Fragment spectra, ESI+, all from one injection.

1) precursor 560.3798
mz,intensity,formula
57.0704,443,C4H9+
73.0288,999,C3H5O2+
87.0442,108,C4H7O2+
89.0598,569,C4H9O2+
90.9767,213,
121.0650,288,C8H9O+
123.0808,60,C8H11O+
133.0863,325,C6H13O3+
147.0809,127,C10H11O+
165.0915,233,C10H13O2+
177.1124,99,C8H17O4+
209.1178,71,C12H17O3+
233.1900,251,C16H25O+
277.2167,193,C18H29O2+
281.2597,69,
403.2327,183,C20H35O8+ (C9H19NO lost)
515.3586,102,C28H51O8+ (CH3NO lost)
560.3803,121,C29H54NO9+ precursor
Interpretation: C29H54NO9+; most likely C29H50O9 as [M+NH4]+. No structure assigned. Likely class: Benzene and substituted derivatives. Eluted at 6.9 min.
Chance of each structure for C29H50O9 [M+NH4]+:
- CC(C)(C)CC(C)(C)c1ccc(OCCOCCOCCOCCOCCOCCOCCOC=O)cc1 (in silico) 0.16
- other 0.84

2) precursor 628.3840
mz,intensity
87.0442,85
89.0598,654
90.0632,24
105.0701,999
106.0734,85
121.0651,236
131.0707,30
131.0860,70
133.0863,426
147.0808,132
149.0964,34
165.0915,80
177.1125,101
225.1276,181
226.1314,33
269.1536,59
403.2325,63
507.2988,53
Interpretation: By mass alone: 165.0915 C10H13O2+, 133.0863 C6H13O3+, 131.0860 C10H11+, 121.0651 C8H9O+, 105.0701 C8H9+, 89.0598 C4H9O2+, 87.0442 C4H7O2+. No formula scored well. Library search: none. Eluted at 6.6 min.

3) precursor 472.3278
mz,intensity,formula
57.0704,454,C4H9+
73.0288,772,C3H5O2+
89.0598,506,
95.0855,62,C7H11+
121.0651,511,C8H9O+
123.1173,65,C9H15+
133.0862,383,
147.0810,98,C10H11O+
165.0913,408,C10H13O2+
177.1126,87,
209.1179,174,C12H17O3+
233.1911,129,C16H25O+
277.2169,202,C18H29O2+ (C7H17NO5 lost)
315.1805,999,C16H27O6+ (C9H19NO lost)
316.1843,169,
427.3066,105,C24H43O6+ (CH3NO lost)
428.3098,67,
472.3266,106,C25H46NO7+ precursor
Interpretation: C25H46NO7+; most likely C25H42O7 as [M+NH4]+. No structure assigned. Likely class: Benzene and substituted derivatives. Eluted at 7.0 min.
Chance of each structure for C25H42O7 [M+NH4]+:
- CC(C)(C)CC(C)(C)c1ccc(OCCOCCOCCOCCOCCOC=O)cc1 (in silico) 0.17
- other 0.83

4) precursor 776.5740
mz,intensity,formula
87.0442,124,C4H7O2+
89.0598,999,C4H9O2+
90.0633,24,
117.0914,26,
131.0706,48,C6H11O3+
133.0863,676,C6H13O3+
134.0898,35,
175.0971,27,
177.1126,185,C8H17O4+
221.1393,39,
Interpretation: Best ion formula, uncertain: C38H82NO14+. Likely class: Organooxygen compounds. Eluted at 6.8 min.
Chance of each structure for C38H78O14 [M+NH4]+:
- CCCCCCCCCCCCOCCOCCOCCOCCOCCOCCOCCOCCOCCOCCOCCOCCOCCO 0.42
- other 0.58

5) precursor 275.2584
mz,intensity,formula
57.0704,124,C4H9+
59.0497,79,C3H7O+
70.0655,39,
71.0859,167,C5H11+
85.1013,91,C6H13+ (C10H22O3 lost)
88.0757,49,
89.0598,845,
90.0632,28,
91.8895,31,
91.8919,37,
106.0868,27,
107.0705,999,C4H11O3+ (C12H24 lost)
108.0739,37,
109.1014,38,
147.9254,26,
157.0498,181,
218.8084,34,
257.2272,32,
Interpretation: Tentatively 2-(2-dodecoxyethoxy)ethanol, CCCCCCCCCCCCOCCOCCO or a related isomer (C16H34O3, [M+H]+). Likely class: Organooxygen compounds. Eluted at 7.1 min.
Chance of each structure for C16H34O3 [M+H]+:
- 2-(2-dodecoxyethoxy)ethanol, CCCCCCCCCCCCOCCOCCO 0.68
- other 0.32

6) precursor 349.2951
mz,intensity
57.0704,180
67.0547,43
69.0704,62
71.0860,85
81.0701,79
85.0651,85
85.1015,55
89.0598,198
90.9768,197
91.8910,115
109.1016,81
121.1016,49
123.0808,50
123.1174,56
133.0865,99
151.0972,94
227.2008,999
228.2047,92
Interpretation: Composition C19H41O5+; not identified further. Another ion of the same compound would help confirm this. Much of the strong signal is not assigned to this ion. Eluted at 6.8 min.

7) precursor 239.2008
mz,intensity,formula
57.0704,171,C4H9+ (C11H18O2 lost)
60.0450,132,
69.0703,372,C5H9+ (C10H18O2 lost)
71.0131,487,C3H3O2+ (C12H24 lost)
71.0860,152,C5H11+ (C10H16O2 lost)
83.0857,229,C6H11+ (C9H16O2 lost)
89.0600,139,
90.9768,999,
95.0857,214,C7H11+ (C8H16O2 lost)
97.1014,251,C7H13+ (C8H14O2 lost)
100.1122,227,
111.1172,153,C8H15+ (C7H12O2 lost)
121.1018,133,C9H13+ (C6H14O2 lost)
123.0809,204,C8H11O+ (C7H16O lost)
146.0604,320,
147.0682,361,
198.2222,268,
239.2007,769,C15H27O2+ precursor
Interpretation: C15H27O2+; most likely C15H26O2 as [M+H]+. No structure assigned. Eluted at 7.1 min.
Chance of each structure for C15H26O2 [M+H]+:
- dodecyl prop-2-ynoate, C#CC(=O)OCCCCCCCCCCCC 0.13
- other 0.87

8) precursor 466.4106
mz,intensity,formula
87.0442,108,C4H7O2+
89.0598,999,
91.8907,47,
105.0701,899,C8H9+
133.0863,699,
134.0898,50,
177.1127,132,
195.1234,46,C8H19O5+
223.0643,49,
225.0609,60,
226.0432,45,
239.1492,322,C10H23O6+
269.1544,55,
283.1754,213,
300.0627,57,
301.0600,77,
302.0605,74,
357.1483,95,
Interpretation: Best ion formula, uncertain: C25H56NO6+. Eluted at 7.3 min.
Chance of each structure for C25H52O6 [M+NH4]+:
- CCCCCCCCCCCCCCCOCCOCCOCCOCCOCCO 0.16
- CCCCCCCCCCCCCC(C)OCCOCCOCCOCCOCCO (in silico) 0.08
- other 0.76

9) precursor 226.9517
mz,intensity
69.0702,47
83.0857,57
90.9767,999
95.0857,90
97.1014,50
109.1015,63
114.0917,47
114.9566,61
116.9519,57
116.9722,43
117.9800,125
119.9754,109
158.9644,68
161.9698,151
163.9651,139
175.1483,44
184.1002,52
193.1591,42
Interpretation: Reads as salt cluster ion (C3HO4F3Na3+). Eluted at 7.1 min.

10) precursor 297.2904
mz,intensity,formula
57.0704,318,C4H9+
61.0401,257,
69.0703,364,C5H9+
71.0859,230,C5H11+
73.0400,999,C2H5N2O+
80.9481,225,
81.0701,319,C6H9+
82.9451,171,
83.0857,504,C6H11+
90.9768,256,
95.0856,337,C7H11+
97.1014,264,C7H13+
109.1014,256,C8H13+ (C10H24N2O lost)
111.1171,178,C8H15+ (C10H22N2O lost)
123.1172,189,C9H15+ (C9H22N2O lost)
149.1329,171,C11H17+ (C7H20N2O lost)
279.2326,189,
297.2903,915,C18H37N2O+ precursor
Interpretation: C18H37N2O+; most likely C18H36N2O as [M+H]+. No structure assigned. Eluted at 6.7 min.
Chance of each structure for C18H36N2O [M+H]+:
- [(Z)-heptadec-8-enyl]urea, CCCCCCCCC=CCCCCCCCNC(N)=O 0.38
- other 0.62

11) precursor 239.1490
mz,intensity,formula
55.0548,120,C4H7+ (C6H16O6 lost)
57.0704,102,C4H9+ (C6H14O6 lost)
69.0703,281,C5H9+ (C5H14O6 lost)
83.0857,212,C6H11+ (C4H12O6 lost)
89.0598,999,C4H9O2+ (C6H14O4 lost)
90.9767,860,
95.0857,157,C7H11+ (C3H12O6 lost)
97.1013,190,C7H13+ (C3H10O6 lost)
100.1122,211,
109.1014,126,C8H13+ (C2H10O6 lost)
111.1171,115,C8H15+ (C2H8O6 lost)
123.0806,178,C8H11O+ (C2H12O5 lost)
123.1171,123,C9H15+ (CH8O6 lost)
133.0651,183,
133.0863,337,C6H13O3+ (C4H10O3 lost)
146.0604,235,
147.0682,206,
198.2223,189,
Interpretation: Best ion formula, uncertain: C10H23O6+. Eluted at 7.0 min.
Chance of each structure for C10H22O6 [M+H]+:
- pentaethylene glycol, OCCOCCOCCOCCOCCO 0.43
- other 0.57

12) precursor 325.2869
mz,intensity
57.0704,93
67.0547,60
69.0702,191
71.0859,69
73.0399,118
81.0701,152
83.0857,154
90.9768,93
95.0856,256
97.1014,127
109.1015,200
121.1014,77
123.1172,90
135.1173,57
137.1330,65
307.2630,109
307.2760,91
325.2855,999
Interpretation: Losses from the precursor: H2O to 307.2760. By mass alone: 137.1330 C10H17+, 135.1173 C10H15+, 123.1172 C9H15+, 121.1014 C9H13+, 109.1015 C8H13+, 97.1014 C7H13+, 95.0856 C7H11+, 83.0857 C6H11+, 81.0701 C6H9+, 73.0399 C2H5N2O+, 71.0859 C5H11+, 69.0702 C5H9+, 67.0547 C5H7+, 57.0704 C4H9+. Formula candidates: C22H38Na+ (73% of fragment height). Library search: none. Eluted at 7.0 min.

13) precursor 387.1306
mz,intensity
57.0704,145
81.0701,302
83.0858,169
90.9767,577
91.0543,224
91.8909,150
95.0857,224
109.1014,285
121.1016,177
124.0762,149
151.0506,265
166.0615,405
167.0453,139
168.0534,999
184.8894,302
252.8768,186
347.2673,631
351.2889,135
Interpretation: By mass alone: 124.0762 C7H10NO+, 121.1016 C9H13+, 109.1014 C8H13+, 95.0857 C7H11+, 91.0543 C7H7+, 83.0858 C6H11+, 81.0701 C6H9+, 57.0704 C4H9+. No formula scored well. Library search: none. Eluted at 7.0 min.

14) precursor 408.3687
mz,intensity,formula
57.0704,117,C4H9+
71.0858,87,C5H11+
87.0442,267,C4H7O2+
89.0599,915,
95.0856,86,C7H11+
99.0441,92,C5H7O2+
109.1016,122,C8H13+
123.0807,101,C8H11O+
123.1170,75,C9H15+
133.0864,504,
149.0237,163,
151.0967,106,C6H15O4+
175.0969,129,C8H15O4+
177.1127,94,
195.1235,999,C8H19O5+
196.1268,170,
239.1492,118,
408.3628,219,
Interpretation: Tentatively 2-[2-[2-(2-tetradecoxyethoxy)ethoxy]ethoxy]ethanol, CCCCCCCCCCCCCCOCCOCCOCCOCCO or a related isomer (C22H46O5, [M+NH4]+). Likely class: Organooxygen compounds. Eluted at 7.0 min.
Chance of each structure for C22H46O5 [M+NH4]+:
- 2-[2-[2-(2-tetradecoxyethoxy)ethoxy]ethoxy]ethanol, CCCCCCCCCCCCCCOCCOCCOCCOCCO 0.59
- other 0.41

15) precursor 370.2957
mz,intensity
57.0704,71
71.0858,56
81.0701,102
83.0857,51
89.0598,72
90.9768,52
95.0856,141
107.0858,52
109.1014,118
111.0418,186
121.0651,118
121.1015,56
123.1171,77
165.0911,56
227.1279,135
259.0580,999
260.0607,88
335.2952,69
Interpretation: Best ion formula, uncertain: C21H40NO4+. Much of the strong signal is not assigned to this ion. Eluted at 7.0 min.

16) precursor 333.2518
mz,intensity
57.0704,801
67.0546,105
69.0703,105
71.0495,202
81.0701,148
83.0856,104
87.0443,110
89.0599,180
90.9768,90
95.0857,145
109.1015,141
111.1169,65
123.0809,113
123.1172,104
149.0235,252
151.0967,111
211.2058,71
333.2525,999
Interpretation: By mass alone: 123.1172 C9H15+, 123.0809 C8H11O+, 111.1169 C8H15+, 109.1015 C8H13+, 95.0857 C7H11+, 89.0599 C4H9O2+, 87.0443 C4H7O2+, 83.0856 C6H11+, 81.0701 C6H9+, 71.0495 C4H7O+, 69.0703 C5H9+, 67.0546 C5H7+, 57.0704 C4H9+. No formula scored well. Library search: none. Eluted at 6.6 min.

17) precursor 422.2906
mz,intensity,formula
57.0704,90,C4H9+
69.0703,28,
71.0495,20,
71.0859,135,C5H11+
83.0857,32,
87.0442,21,
109.1014,359,C8H13+
110.1047,30,
113.0963,27,
127.1121,999,C8H15O+
128.1154,86,
149.0237,407,C8H5O3+
150.0270,36,
163.0967,37,
209.1024,28,
Interpretation: C24H40NO5+; most likely C24H36O5 as [M+NH4]+. No structure assigned. Eluted at 7.5 min.
Chance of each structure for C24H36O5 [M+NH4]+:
- CCCCC(CC)COC(=O)c1ccccc1C(=O)OCC(CC)CCC(C)=O (in silico) 0.11
- other 0.89

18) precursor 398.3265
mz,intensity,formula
55.0548,456,C4H7+
57.0704,999,C4H9+
69.0702,521,C5H9+
81.0701,531,C6H9+
83.0858,682,C6H11+
95.0856,683,C7H11+
101.0961,389,C6H13O+
107.0857,460,C8H11+
109.1015,989,C8H13+
121.1014,520,C9H13+
123.1171,723,C9H15+
137.1329,453,C10H17+
151.1483,380,C11H19+
199.0735,879,
296.2950,920,C19H38NO+ (C4H6O3 lost)
347.2943,442,
357.1474,596,
363.2893,460,C23H39O3+ (H2O + NH3 lost)
Interpretation: Best ion formula, uncertain: C23H44NO4+. Eluted at 6.9 min.

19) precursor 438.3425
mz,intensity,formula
57.0704,376,C4H9+
71.0859,440,C5H11+
81.0701,140,C6H9+
85.1014,147,C6H13+
87.0443,276,C4H7O2+
89.0598,684,C4H9O2+
90.9768,231,
103.0392,420,C4H7O3+
107.0859,258,C8H11+
121.0865,138,C5H13O3+
125.0965,942,C8H13O+
131.0707,154,C6H11O3+
133.0865,413,C6H13O3+
149.0237,999,
207.1233,196,C9H19O5+
235.1180,226,C10H19O6+
239.1495,317,C10H23O6+ (C12H25NO lost)
253.1289,344,C10H21O7+ (C12H27N lost)
Interpretation: Best ion formula, uncertain: C22H48NO7+. Eluted at 7.0 min.
Chance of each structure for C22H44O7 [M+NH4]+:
- 3,6,9,12,15-Pentaoxaheptacosanoicacid, CCCCCCCCCCCCOCCOCCOCCOCCOCC(=O)O 0.17
- CCCCCCCCCCCCOC(=O)COCCOCCOCCOCCO (in silico) 0.07
- other 0.76

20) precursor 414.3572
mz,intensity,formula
57.0704,86,C4H9+
71.0859,144,C5H11+
81.0702,39,
85.1014,76,C6H13+
89.0599,256,
90.9767,89,
93.0702,45,C7H9+
95.0858,44,C7H11+
109.1013,81,C8H13+
119.0859,999,C9H11+
120.0894,57,
121.0651,297,C8H9O+
123.1173,44,C9H15+
133.0864,106,
135.0808,90,C9H11O+
165.0914,190,C10H13O2+
271.1542,387,
272.1580,58,
Interpretation: Best ion formula, uncertain: C24H48NO4+. Eluted at 7.0 min.

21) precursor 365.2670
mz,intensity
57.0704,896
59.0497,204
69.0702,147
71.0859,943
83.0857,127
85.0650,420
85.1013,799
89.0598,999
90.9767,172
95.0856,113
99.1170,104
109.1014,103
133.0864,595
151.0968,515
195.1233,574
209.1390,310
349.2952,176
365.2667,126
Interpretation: By mass alone: 151.0968 C6H15O4+, 133.0864 C6H13O3+, 109.1014 C8H13+, 99.1170 C7H15+, 95.0856 C7H11+, 89.0598 C4H9O2+, 85.1013 C6H13+, 85.0650 C5H9O+, 83.0857 C6H11+, 71.0859 C5H11+, 69.0702 C5H9+, 59.0497 C3H7O+, 57.0704 C4H9+. Formula candidates: C20H38NaO4+ (78% of fragment height). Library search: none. Eluted at 6.7 min.

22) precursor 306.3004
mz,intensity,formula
57.0704,26,
71.0858,25,
89.0598,574,
90.0632,21,
90.9767,123,
107.0705,999,C4H11O3+ (C13H29N lost)
108.0738,46,
Interpretation: Tentatively 2-(2-tridecoxyethoxy)ethanol, CCCCCCCCCCCCCOCCOCCO or a related isomer (C17H36O3, [M+NH4]+). Eluted at 7.3 min.
Chance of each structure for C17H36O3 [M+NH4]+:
- 2-(2-tridecoxyethoxy)ethanol, CCCCCCCCCCCCCOCCOCCO 0.65
- other 0.35

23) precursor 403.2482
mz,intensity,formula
57.0704,131,C4H9+
71.0859,209,C5H11+
81.0701,156,C6H9+
90.9769,25,
95.0857,34,
97.1013,28,
107.0858,258,C8H11+
108.0891,20,
109.1013,23,
111.0808,29,
125.0965,999,C8H13O+
126.0997,98,
149.0236,860,C8H5O3+
150.0267,76,
167.0340,57,C8H7O4+
Interpretation: C24H35O5+; most likely C24H34O5 as [M+H]+. No structure assigned. Likely class: Benzene and substituted derivatives. Eluted at 6.9 min.

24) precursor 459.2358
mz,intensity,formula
81.0703,57,C6H9+
89.0599,73,
90.9768,64,
91.8901,81,
107.0857,79,C8H11+
109.1017,59,C8H13+
119.0859,932,C9H11+
123.1173,62,C9H15+
135.0810,264,C9H11O+
157.0266,63,C8H6NaO2+
171.0055,49,
184.8891,62,
231.2905,57,
259.0581,307,C12H12NaO5+
301.1419,51,C16H22NaO4+ (C8H14O3 lost)
313.1409,141,C17H22NaO4+ (C7H14O3 lost)
371.1834,999,C20H28NaO5+ (C4H8O2 lost)
372.1868,233,
Interpretation: Best ion formula, uncertain: C24H36NaO7+. Eluted at 7.2 min.

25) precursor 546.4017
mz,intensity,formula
57.0704,163,C4H9+
71.0859,397,C5H11+
85.1013,208,C6H13+
87.0441,117,C4H7O2+
89.0598,999,
90.0631,45,
121.0651,308,C8H9O+
133.0863,711,
147.0808,111,C10H11O+
165.0913,220,C10H13O2+
177.1126,183,
209.1177,116,C12H17O3+
247.2056,225,C17H27O+
291.2319,263,C19H31O2+
292.2360,45,
335.2589,58,
403.2324,114,C20H35O8+ (C9H21N lost)
529.3763,105,C29H53O8+ (NH3 lost)
Interpretation: Tentatively CCCCCCCCCc1ccc(OCCOCCOCCOCCOCCOCCOCCO)cc1 or a related isomer (C29H52O8, [M+NH4]+). Likely class: Benzene and substituted derivatives. Eluted at 6.8 min.
Chance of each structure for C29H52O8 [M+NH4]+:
- CCCCCCCCCc1ccc(OCCOCCOCCOCCOCCOCCOCCO)cc1 0.22
- CCCCCCC(C)(C)c1ccc(OCCOCCOCCOCCOCCOCCOCCO)cc1 0.18
- other 0.60

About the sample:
Instrument: Q Exactive
Run type: blank
Project: Nicotine Feeding Response Metabolomics
Repository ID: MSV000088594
